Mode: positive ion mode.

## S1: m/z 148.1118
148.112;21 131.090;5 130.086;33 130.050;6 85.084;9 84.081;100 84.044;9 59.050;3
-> Ion formula probably C10H14N+. May be an in-source fragment. It comes off at 38 s.
Fragment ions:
  148.112: C10H14N+ (precursor)
  84.081: C5H10N+ loss of C5H4

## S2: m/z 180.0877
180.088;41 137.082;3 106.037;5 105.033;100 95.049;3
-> Ion C7H10N5O+, likely [M+H]+ of C7H9N5O; structure open. It comes off at 34 s.

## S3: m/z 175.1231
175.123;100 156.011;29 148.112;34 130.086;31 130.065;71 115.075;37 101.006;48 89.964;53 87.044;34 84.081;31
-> Composition C11H15N2+; not identified further. This scan alone may not settle the call. Some main peaks are unassigned, so the spectrum may be mixed. It comes off at 44 s.

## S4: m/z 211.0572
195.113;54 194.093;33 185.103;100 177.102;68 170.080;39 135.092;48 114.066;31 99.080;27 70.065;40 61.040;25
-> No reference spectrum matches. Formula: undetermined. By mass alone: 114.066 C4H8N3O+, 99.080 C6H11O+. It comes off at 41 s.

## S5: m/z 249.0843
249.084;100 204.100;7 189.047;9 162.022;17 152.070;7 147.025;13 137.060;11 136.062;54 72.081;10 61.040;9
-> Composition C10H14N2NaO4+; not identified further. This ion alone may not settle the call. It comes off at 32 s.

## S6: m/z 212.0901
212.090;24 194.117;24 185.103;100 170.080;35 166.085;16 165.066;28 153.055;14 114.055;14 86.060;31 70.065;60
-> Ion formula probably C10H14NO4+. It comes off at 28 s.

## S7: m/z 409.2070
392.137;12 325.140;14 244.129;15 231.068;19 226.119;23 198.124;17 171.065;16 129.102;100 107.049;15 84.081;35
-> [M+H]+ of C19H28N4O6; a weak lead is Asp-Lys-Phe, NCCCCC(NC(=O)C(N)CC(=O)O)C(=O)NC(Cc1ccccc1)C(=O)O or something close to it. It comes off at 37 s.
Fragment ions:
  325.140: C15H21N2O6+ loss of C4H8N2
  244.129: C10H18N3O4+
  231.068: C16H9NO+•
  226.119: C10H16N3O3+
  198.124: C9H16N3O2+
  171.065: C8H11O4+
  129.102: C6H13N2O+
  107.049: C7H7O+
  84.081: C5H10N+
Ranked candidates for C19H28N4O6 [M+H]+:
  Asp-Lys-Phe, NCCCCC(NC(=O)C(N)CC(=O)O)C(=O)NC(Cc1ccccc1)C(=O)O, p=0.57
  not listed, p=0.43

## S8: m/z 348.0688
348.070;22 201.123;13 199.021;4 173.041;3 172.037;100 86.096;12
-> Ion C14H15NNaO8+, likely [M+Na]+ of C14H15NO8; structure open. It comes off at 40 s.
Fragment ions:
  348.070: C14H15NNaO8+ (precursor)
  199.021: C6H8NaO6+
  172.037: C8H7NNaO2+
Ranked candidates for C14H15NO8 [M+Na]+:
  Dihyroxy-1H-indole glucuronide I, O=C(O)C1OC(Oc2cc3[nH]ccc3cc2O)C(O)C(O)C1O, p=0.08
  O=C1Nc2ccccc2C1OC1OC(C(=O)O)C(O)C(O)C1O (in silico), p=0.05
  not listed, p=0.87

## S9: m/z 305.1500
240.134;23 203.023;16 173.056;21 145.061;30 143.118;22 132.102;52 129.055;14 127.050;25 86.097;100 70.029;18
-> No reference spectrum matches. Ranked ion formulas (unconfirmed): C16H21N2O4+ (score 0.10, explains 75%). By mass alone: 173.056 C6H9N2O4+, 145.061 C5H9N2O3+, 143.118 C7H15N2O+, 132.102 C6H14NO2+, 129.055 C6H9O3+, 127.050 C5H7N2O2+, 86.097 C5H12N+, 70.029 C3H4NO+. Possible markers: 86.097 (leucine or isoleucine immonium). It comes off at 42 s.

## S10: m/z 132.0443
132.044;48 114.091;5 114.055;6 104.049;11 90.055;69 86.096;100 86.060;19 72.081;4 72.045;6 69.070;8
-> Composition C8H6NO+; not identified further. This ion alone may not settle the call. Some main peaks are unassigned, so the spectrum may be mixed. It comes off at 41 s.

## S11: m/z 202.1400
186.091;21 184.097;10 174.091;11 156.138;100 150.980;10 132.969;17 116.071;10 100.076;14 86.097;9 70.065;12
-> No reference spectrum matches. Formula: undetermined. It comes off at 33 s.

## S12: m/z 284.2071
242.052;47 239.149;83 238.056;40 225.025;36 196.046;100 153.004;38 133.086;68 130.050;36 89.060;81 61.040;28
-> Composition C12H30NO6+; not identified further. This scan alone may not settle the call. It comes off at 43 s.

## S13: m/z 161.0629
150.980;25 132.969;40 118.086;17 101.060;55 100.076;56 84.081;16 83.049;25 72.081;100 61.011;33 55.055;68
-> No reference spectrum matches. Formula: undetermined. By mass alone: 101.060 C5H9O2+, 100.076 C5H10NO+, 84.081 C5H10N+, 83.049 C5H7O+, 55.055 C4H7+. Possible markers: 84.081 (lysine or pipecolate immonium). It comes off at 38 s.

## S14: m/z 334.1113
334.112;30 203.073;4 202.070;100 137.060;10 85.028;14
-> Ion C12H17N5NaO5+, likely [M+Na]+ of C12H17N5O5; structure open. It comes off at 34 s.
Fragment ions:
  334.112: C12H17N5NaO5+ (precursor)
  202.070: C7H9N5NaO+
  137.060: C8H9O2+
  85.028: C4H5O2+
Ranked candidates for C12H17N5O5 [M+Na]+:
  N2,N2-Dimethylguanosine, CN(C)c1nc2c(ncn2C2OC(CO)C(O)C2O)c(=O)[nH]1, p=0.23
  not listed, p=0.77

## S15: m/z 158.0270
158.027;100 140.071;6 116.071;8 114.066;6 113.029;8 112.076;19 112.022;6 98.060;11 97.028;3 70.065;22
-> Ion formula probably C6H8NO2S+. It comes off at 33 s.
Fragment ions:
  158.027: C6H8NO2S+ (precursor)
  112.022: C5H6NS+ loss of CH2O2
  98.060: C5H8NO+ loss of COS
  97.028: C5H5O2+ loss of CH3NS
  70.065: C4H8N+ loss of C2O2S
Ranked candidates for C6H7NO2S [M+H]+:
  Cc1ncsc1CC(=O)O, p=0.21
  not listed, p=0.79

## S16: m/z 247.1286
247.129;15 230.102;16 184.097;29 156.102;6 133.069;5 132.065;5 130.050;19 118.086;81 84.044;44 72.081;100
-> [M+H]+ of C10H18N2O5, probably gamma-glutamylvaline, CC(C)C(NC(=O)CCC(N)C(=O)O)C(=O)O. It comes off at 27 s.
Fragment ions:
  247.129: C10H19N2O5+ (precursor)
  230.102: C10H16NO5+ loss of NH3
  184.097: C9H14NO3+ loss of CH5NO2
  156.102: C8H14NO2+ loss of C2H5NO3
  132.065: C5H10NO3+
  130.050: C5H8NO3+
  118.086: C5H12NO2+
  84.044: C4H6NO+
  72.081: C4H10N+ valine immonium
Ranked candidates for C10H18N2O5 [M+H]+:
  gamma-glutamylvaline, CC(C)C(NC(=O)CCC(N)C(=O)O)C(=O)O, p=0.71
  2-amino-5-[[(1S)-1-carboxybutyl]amino]-5-oxopentanoic acid, CCCC(NC(=O)CCC(N)C(=O)O)C(=O)O, p=0.04
  not listed, p=0.25

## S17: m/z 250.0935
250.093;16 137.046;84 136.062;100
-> Ion C10H12N5O3+, likely [M+H]+ of C10H11N5O3; structure open. It comes off at 31 s.
Fragment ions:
  250.093: C10H12N5O3+ (precursor)
  137.046: C5H5N4O+
  136.062: C5H6N5+
Ranked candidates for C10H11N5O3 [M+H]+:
  Nc1ncnc2c1ncn2C1OC(CO)C2OC21, p=0.11
  Nc1ncnc2c1ncn2C1C=C(O)C(CO)O1 (in silico), p=0.07
  Nc1ncnc2c1ncn2C1OC(CO)=CC1O, p=0.06
  2-(6-aminopurin-9-yl)-5-methylideneoxolane-3,4-diol, C=C1OC(n2cnc3c(N)ncnc32)C(O)C1O, p=0.03
  not listed, p=0.73

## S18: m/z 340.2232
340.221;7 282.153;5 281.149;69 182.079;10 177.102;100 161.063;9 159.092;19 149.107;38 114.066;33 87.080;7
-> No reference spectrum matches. Ranked ion formulas (unconfirmed): C17H30N3O4+ (score 0.20, explains 73%). Neutral losses: C3H9N to 281.149. By mass alone: 149.107 C9H13N2+, 114.066 C4H8N3O+, 87.080 C5H11O+. It comes off at 32 s.

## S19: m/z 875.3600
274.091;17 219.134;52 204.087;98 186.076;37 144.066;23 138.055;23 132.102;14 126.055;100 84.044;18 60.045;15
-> Ion formula probably C34H59N4O22+. It comes off at 42 s.
Fragment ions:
  274.091: C11H16NO7+
  219.134: C9H19N2O4+
  204.087: C8H14NO5+
  186.076: C8H12NO4+
  144.066: C6H10NO3+
  138.055: C7H8NO2+
  132.102: C6H14NO2+
  126.055: C6H8NO2+
  84.044: C4H6NO+
  60.045: C2H6NO+

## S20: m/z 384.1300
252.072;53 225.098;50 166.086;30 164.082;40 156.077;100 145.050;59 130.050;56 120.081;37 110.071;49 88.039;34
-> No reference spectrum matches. Ranked ion formulas (unconfirmed): C18H18N5O5+ (score 0.54, explains 84%). If right, neutral C18H17N5O5, [M+H]+. Assuming C18H18N5O5+: main product ions: 252.072 C9H10N5O4+, 225.098 C9H13N4O3+, 166.086 C9H12NO2+, 164.082 C8H10N3O+, 156.077 C6H10N3O2+, 145.050 C6H9O4+, 130.050 C5H8NO3+, 120.081 C8H10N+, 110.071 C5H8N3+, 88.039 C3H6NO2+. It comes off at 29 s.

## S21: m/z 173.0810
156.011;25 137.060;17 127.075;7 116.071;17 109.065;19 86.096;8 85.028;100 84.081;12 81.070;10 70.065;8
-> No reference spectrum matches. Formula: undetermined. Neutral losses: 2 H2O to 137.060, CH2O2 + H2O to 109.065. By mass alone: 127.075 C7H11O2+, 116.071 C5H10NO2+, 109.065 C7H9O+, 85.028 C4H5O2+, 81.070 C6H9+, 70.065 C4H8N+. It comes off at 38 s.

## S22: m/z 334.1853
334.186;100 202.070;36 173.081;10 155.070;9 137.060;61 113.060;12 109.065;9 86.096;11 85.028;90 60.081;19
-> Probably CAR 8:1;O3, C15H27NO7, as [M+H]+. It comes off at 40 s.
Fragment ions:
  334.186: C15H28NO7+ (precursor)
  173.081: C8H13O4+
  155.070: C8H11O3+
  137.060: C8H9O2+
  113.060: C6H9O2+
  109.065: C7H9O+
  86.096: C5H12N+
  85.028: C4H5O2+
  60.081: C3H10N+

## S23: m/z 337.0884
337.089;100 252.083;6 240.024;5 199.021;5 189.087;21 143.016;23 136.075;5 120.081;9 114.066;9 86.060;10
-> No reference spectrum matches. Formula: undetermined. By mass alone: 136.075 C8H10NO+, 120.081 C8H10N+, 114.066 C4H8N3O+, 86.060 C4H8NO+. Possible markers: 136.075 (tyrosine immonium), 120.081 (phenylalanine immonium). It comes off at 39 s.

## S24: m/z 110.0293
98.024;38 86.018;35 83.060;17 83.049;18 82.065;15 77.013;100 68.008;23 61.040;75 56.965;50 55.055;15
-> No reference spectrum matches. Formula: undetermined. It comes off at 39 s.

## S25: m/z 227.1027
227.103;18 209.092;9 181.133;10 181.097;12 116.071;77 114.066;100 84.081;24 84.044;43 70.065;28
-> Ion C10H15N2O4+, likely [M+H]+ of C10H14N2O4; structure open. It comes off at 31 s.
Fragment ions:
  227.103: C10H15N2O4+ (precursor)
  209.092: C10H13N2O3+ loss of H2O
  181.097: C9H13N2O2+ loss of CH2O2
  116.071: C5H10NO2+
  84.081: C5H10N+
  84.044: C4H6NO+
  70.065: C4H8N+

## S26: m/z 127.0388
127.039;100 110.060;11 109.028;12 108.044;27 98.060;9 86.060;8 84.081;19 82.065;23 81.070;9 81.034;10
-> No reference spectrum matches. Formula: undetermined. Neutral losses: H2O to 109.028, CH2O2 to 81.034. By mass alone: 109.028 C6H5O2+, 81.034 C5H5O+. It comes off at 35 s.

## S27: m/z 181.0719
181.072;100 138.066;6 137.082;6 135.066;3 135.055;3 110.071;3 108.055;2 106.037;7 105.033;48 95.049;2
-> Composition C7H9N4O2+; not identified further. It comes off at 35 s.

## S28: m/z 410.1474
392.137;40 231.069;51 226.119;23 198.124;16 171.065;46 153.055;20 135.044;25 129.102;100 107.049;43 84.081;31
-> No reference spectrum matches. Ranked ion formulas (unconfirmed): C19H25ClN3O5+ (score 0.14, explains 90%). Neutral losses: H2O to 392.137. By mass alone: 153.055 C8H9O3+, 129.102 C6H13N2O+, 107.049 C7H7O+, 84.081 C5H10N+. Possible markers: 84.081 (lysine or pipecolate immonium). It comes off at 39 s.

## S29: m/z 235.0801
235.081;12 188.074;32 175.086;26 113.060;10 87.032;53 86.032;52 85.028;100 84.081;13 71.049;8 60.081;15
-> Tentatively CN(C=O)c1c(N)n(C)c(=O)n(C)c1=O (C8H12N4O3, [M+Na]+). Class: Diazines. This ion alone may not settle the call. It comes off at 35 s.
Fragment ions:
  235.081: C8H12N4NaO3+ (precursor)
  113.060: C6H9O2+
  85.028: C4H5O2+
  84.081: C5H10N+
  71.049: C4H7O+
  60.081: C3H10N+

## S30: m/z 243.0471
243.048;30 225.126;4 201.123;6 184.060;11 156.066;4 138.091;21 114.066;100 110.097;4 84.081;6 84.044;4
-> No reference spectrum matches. Formula: undetermined. It comes off at 36 s.

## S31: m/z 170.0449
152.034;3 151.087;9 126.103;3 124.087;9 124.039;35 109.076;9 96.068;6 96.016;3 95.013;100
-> Tentatively N-(2-furoyl)glycine, O=C(O)CNC(=O)c1ccco1 (C7H7NO4, [M+H]+). This scan alone may not settle the call. It comes off at 33 s.
Fragment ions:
  124.039: C6H6NO2+ loss of CH2O2
  95.013: C5H3O2+ loss of C2H5NO2
Ranked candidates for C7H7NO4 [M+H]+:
  N-(2-furoyl)glycine, O=C(O)CNC(=O)c1ccco1, p=0.55
  not listed, p=0.45

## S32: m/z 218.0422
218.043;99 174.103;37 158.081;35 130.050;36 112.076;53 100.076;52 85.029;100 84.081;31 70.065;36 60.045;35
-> Composition C9H9NNaO4+; not identified further. This ion alone may not settle the call. It comes off at 35 s.

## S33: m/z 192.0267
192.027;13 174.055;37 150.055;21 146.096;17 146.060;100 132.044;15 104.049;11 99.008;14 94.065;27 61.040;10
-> Ion formula probably C7H7NNaO4+. This ion alone may not settle the call. Some main peaks are unassigned, so the spectrum may be mixed. It comes off at 32 s.

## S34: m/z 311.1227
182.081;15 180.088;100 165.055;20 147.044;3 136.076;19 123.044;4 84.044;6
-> Best structure, with high confidence: Glutamyltyrosine, NC(CCC(=O)NC(Cc1ccc(O)cc1)C(=O)O)C(=O)O (C14H18N2O6, [M+H]+). It comes off at 32 s.

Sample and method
Sample origin: Homo sapiens
Acquired on: Q Exactive
Preparation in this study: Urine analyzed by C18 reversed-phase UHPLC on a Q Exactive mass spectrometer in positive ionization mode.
Material: urine
Clinical group: type 1 diabetes
Method: C18 RP-UHPLC positive mode, Q Exactive
Dataset: SEED Grants - - Urine
